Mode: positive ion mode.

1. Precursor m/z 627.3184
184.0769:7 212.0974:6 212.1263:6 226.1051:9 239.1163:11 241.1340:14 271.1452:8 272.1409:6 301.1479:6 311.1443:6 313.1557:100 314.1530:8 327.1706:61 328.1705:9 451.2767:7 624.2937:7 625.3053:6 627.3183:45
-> Likely formula C36H42N4O6 ([M+H]+, ion C36H43N4O6+). A better scan would help confirm this. Retention time: 7.9 min.
Peak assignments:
- m/z 239.1163 C15H15N2O+
- m/z 313.1557 C21H19N3+•
- m/z 314.1530 C22H20NO+
- m/z 627.3183 precursor

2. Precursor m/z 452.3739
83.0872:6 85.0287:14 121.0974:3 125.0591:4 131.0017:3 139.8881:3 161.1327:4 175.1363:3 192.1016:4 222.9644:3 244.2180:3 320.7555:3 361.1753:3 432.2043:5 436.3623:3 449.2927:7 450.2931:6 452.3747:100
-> Tentative composition C27H50NO4+. Retention time: 8.2 min.

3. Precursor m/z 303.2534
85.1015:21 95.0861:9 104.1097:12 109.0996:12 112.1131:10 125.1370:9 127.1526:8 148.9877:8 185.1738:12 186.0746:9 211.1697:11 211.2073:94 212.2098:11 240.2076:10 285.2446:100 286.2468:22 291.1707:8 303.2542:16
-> Composition C17H35O4+; not identified further. Retention time: 8.3 min.

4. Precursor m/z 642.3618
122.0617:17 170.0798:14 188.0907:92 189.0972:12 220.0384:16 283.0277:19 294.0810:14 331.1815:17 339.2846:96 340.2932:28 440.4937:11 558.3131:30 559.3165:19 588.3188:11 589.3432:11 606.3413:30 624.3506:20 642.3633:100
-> Mass differences fit H2O to 624.3506. Formula: undetermined. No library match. Retention time: 7.3 min.

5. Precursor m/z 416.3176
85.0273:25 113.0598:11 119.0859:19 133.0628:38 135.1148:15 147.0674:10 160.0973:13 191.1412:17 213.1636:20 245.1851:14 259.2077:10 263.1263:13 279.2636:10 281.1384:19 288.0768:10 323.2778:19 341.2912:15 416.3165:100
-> Composition C26H42NO3+; not identified further. A better scan would help confirm this. Retention time: 6.8 min.

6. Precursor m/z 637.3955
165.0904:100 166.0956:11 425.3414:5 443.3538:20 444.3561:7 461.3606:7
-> Likely formula C35H56O10 ([M+H]+, ion C35H57O10+). Retention time: 8.4 min.
Structure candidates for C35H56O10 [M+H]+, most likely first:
- Cc1c(C)c2c(c(C)c1O)CCC(C)(CCCC(C)CCCC(C)CCCC(C)C(=O)OC1OC(C(=O)O)C(O)C(O)C1O)O2 (in silico): 10%
- something else: 90%
Peak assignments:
- m/z 165.0904 C10H13O2+
- m/z 425.3414 C29H45O2+
- m/z 461.3606 C29H49O4+ loss of C6H8O6

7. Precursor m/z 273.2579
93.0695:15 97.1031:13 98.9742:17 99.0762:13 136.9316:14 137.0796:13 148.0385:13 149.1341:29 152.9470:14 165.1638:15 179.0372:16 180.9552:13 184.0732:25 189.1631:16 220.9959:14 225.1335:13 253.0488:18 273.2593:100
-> Fragments with one fitting formula: 165.1638 C12H21+, 93.0695 C7H9+. Formula: undetermined. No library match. Retention time: 7.8 min.

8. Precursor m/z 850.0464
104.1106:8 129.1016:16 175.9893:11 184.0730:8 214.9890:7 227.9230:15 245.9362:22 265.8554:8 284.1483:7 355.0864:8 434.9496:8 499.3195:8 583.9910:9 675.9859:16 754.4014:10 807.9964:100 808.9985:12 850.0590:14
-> Mass differences fit C3H6 to 807.9964. Fragments with one fitting formula: 129.1016 C6H13N2O+. Formula: undetermined. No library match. Retention time: 7.9 min.

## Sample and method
Organism: Homo sapiens
Mass spectrometer: maXis 4G
Preparation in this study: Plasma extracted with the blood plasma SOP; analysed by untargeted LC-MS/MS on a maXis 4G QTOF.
Run details: clinical group: liver cirrhosis; material: blood plasma
Dataset: Nobel twin study blood plasma
Repository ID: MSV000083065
